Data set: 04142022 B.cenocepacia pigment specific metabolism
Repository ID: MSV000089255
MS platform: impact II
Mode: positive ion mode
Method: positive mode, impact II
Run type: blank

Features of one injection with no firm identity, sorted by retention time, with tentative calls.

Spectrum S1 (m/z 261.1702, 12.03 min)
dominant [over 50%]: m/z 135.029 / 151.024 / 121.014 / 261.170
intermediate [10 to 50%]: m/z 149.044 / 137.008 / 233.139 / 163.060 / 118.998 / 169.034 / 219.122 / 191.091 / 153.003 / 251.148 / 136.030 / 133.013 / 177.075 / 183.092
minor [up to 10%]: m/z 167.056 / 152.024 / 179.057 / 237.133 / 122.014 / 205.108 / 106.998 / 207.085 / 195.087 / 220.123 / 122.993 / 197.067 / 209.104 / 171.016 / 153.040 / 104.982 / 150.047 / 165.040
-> Mass differences fit C2H4 to 233.139, C3H6 to 219.122. Low-mass fragments fit 163.060 C6H11O5+, 149.044 C5H9O5+.

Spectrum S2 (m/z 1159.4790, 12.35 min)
dominant [over 50%]: m/z 1159.475 [C52H80NaO27+ (precursor)]
minor [up to 10%]: m/z 539.211 / 711.285 / 625.244 / 453.172 [C20H30NaO10+] / 797.317 [C36H54NaO18+]
-> C52H80NaO27+; most likely C52H80O27 as [M+Na]+. No structure assigned. A better scan would help confirm this. Confidence 0.78.
Candidates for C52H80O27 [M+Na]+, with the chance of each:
- CC(O)CC(=O)OC(C)CC(=O)OC(C)CC(=O)OC(C)CC(=O)OC(C)CC(=O)OC(C)CC(=O)OC(C)CC(=O)OC(C)CC(=O)OC(C)CC(=O)OC(C)CC(=O)OC(C)CC(=O)OC(C)CC(=O)OC(C)CC(=O)O (in silico) 12%
- not listed 88%

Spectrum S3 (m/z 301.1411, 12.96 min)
dominant [over 50%]: m/z 301.141 [C16H22NaO4+ (precursor)]
intermediate [10 to 50%]: m/z 133.101 [C10H13+ (C6H9NaO4 lost)]
minor [up to 10%]: m/z 211.206 / 285.242 / 159.116 [C12H15+ (C4H7NaO4 lost)] / 173.133 [C13H17+ (C3H5NaO4 lost)] / 117.070 [C9H9+ (C7H13NaO4 lost)] / 95.085 [C7H11+] / 131.086 [C10H11+ (C6H11NaO4 lost)] / 81.069 [C6H9+]
-> C16H22NaO4+; most likely C16H22O4 as [M+Na]+. No structure assigned. Confidence 0.72.

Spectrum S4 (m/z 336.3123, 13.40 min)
dominant [over 50%]: m/z 336.312 [C19H38N5+ (precursor)]
intermediate [10 to 50%]: m/z 280.250 [C15H30N5+ (C4H8 lost)] / 224.187 [C11H22N5+ (C8H16 lost)] / 155.154 [C9H19N2+ (C10H19N3 lost)]
minor [up to 10%]: m/z 281.253 / 168.124 [C7H14N5+ (C12H24 lost)] / 99.092 [C5H11N2+] / 131.001 / 112.028 / 224.135 / 180.150 [C10H18N3+ (C9H20N2 lost)] / 225.191 / 126.102 [C6H12N3+] / 124.086 / 156.157 / 281.179 / 112.061 / 299.187 / 70.039 / 223.049 / 317.199 / 222.172
-> [M+H]+ of C19H37N5; best candidate, uncertain: 2-N,2-N,4-N,4-N-tetrabutyl-1,3,5-triazine-2,4-diamine, CCCCN(CCCC)c1ncnc(N(CCCC)CCCC)n1. Confidence 0.60.
Candidates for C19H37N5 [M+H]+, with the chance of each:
- 2-N,2-N,4-N,4-N-tetrabutyl-1,3,5-triazine-2,4-diamine, CCCCN(CCCC)c1ncnc(N(CCCC)CCCC)n1 60%
- CC(C)CN(CC(C)C)c1ncnc(N(CC(C)C)CC(C)C)n1 (in silico) 3%
- not listed 37%

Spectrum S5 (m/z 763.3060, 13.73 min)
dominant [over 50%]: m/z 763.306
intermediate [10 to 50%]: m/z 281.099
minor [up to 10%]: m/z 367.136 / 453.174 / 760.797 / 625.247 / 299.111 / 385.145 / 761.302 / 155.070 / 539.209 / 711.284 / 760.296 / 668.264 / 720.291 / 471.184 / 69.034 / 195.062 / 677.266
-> Low-mass fragments fit 155.070 C8H11O3+, 69.034 C4H5O+.

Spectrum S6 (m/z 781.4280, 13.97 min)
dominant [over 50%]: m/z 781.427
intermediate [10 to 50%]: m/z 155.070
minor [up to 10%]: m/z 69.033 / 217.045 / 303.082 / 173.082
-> Low-mass fragments fit 173.082 C9H9N4+, 155.070 C8H11O3+, 69.033 C4H5O+.

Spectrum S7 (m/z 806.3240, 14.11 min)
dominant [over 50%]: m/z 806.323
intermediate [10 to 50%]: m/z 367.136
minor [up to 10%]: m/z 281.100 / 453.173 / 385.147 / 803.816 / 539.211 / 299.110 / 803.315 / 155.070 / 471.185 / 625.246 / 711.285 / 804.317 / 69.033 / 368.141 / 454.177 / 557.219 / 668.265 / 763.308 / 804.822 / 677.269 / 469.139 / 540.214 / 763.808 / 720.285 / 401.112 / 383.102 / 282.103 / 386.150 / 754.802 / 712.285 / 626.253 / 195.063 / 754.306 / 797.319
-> Low-mass fragments fit 155.070 C8H11O3+.

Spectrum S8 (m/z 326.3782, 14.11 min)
dominant [over 50%]: m/z 326.377 [C22H48N+ (precursor)]
intermediate [10 to 50%]: m/z 186.222 [C12H28N+ (C10H20 lost)]
minor [up to 10%]: m/z 187.224
-> [M]+ of C22H48N: Didecyl-dimethylammonium, CCCCCCCCCC[N+](C)(C)CCCCCCCCCC, or an isomer much like it. Class: Organonitrogen compounds. Confidence 0.96.
Candidates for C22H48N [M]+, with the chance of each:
- Didecyl-dimethylammonium, CCCCCCCCCC[N+](C)(C)CCCCCCCCCC 96%
- not listed 4%

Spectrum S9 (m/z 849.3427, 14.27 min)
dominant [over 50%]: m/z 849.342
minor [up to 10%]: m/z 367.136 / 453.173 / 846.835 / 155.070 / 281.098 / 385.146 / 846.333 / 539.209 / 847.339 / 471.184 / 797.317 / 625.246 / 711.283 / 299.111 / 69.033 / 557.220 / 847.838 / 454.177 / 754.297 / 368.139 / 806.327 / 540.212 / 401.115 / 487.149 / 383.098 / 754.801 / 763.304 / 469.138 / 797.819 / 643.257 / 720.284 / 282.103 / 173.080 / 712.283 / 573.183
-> Low-mass fragments fit 155.070 C8H11O3+, 69.033 C4H5O+.

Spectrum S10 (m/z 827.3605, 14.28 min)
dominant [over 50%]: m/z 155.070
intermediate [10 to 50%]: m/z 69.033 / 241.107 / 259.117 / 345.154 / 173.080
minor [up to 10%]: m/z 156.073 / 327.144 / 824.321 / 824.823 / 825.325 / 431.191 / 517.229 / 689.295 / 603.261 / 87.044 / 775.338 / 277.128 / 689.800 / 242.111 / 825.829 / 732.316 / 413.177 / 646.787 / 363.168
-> Low-mass fragments fit 155.070 C8H11O3+, 69.033 C4H5O+.

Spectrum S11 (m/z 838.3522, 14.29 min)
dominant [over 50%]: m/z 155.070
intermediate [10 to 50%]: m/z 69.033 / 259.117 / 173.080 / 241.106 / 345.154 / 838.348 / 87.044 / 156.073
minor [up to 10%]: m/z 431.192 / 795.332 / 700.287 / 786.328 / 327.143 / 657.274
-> Low-mass fragments fit 173.080 C8H13O4+, 155.070 C8H11O3+, 87.044 C4H7O2+, 69.033 C4H5O+.

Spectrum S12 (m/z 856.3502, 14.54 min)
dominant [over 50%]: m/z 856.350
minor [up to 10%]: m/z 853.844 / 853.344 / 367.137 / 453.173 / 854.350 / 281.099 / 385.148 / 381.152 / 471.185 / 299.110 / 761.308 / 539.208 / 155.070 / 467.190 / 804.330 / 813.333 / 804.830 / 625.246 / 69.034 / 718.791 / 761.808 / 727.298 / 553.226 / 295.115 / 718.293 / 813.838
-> Low-mass fragments fit 155.070 C8H11O3+, 69.034 C4H5O+.

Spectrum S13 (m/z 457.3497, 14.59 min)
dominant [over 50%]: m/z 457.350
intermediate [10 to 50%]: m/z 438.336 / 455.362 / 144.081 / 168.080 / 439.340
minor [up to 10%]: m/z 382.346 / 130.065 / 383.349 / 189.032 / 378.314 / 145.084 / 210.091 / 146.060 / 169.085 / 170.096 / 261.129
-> Mass differences fit C2H2O3 to 383.349. Low-mass fragments fit 170.096 C12H12N+, 144.081 C10H10N+, 130.065 C9H8N+.

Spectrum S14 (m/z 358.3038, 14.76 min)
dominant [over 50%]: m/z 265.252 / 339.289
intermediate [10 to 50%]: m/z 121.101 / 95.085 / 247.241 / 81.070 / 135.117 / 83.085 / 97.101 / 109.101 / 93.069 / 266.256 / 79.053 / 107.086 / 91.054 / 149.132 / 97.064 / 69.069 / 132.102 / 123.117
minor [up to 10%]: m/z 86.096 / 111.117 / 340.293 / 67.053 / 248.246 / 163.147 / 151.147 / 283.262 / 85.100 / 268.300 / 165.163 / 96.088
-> Probably MG 18:1, C21H40O4, as [M+H]+. The selected precursor is its M+1 isotope peak. Confidence 0.83.

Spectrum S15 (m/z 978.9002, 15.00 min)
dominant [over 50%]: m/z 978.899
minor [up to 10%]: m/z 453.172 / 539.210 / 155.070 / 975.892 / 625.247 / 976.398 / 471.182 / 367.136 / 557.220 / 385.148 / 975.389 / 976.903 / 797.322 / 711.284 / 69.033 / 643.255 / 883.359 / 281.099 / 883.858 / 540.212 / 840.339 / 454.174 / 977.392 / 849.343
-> Low-mass fragments fit 155.070 C8H11O3+, 69.033 C4H5O+.

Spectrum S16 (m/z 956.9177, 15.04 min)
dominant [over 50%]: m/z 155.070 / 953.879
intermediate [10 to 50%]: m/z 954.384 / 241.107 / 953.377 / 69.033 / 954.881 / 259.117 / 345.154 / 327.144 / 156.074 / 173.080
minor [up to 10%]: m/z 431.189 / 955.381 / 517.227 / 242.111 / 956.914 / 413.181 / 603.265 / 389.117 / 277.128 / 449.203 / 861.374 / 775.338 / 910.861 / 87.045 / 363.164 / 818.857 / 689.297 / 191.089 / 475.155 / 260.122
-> Low-mass fragments fit 155.070 C8H11O3+, 69.033 C4H5O+.
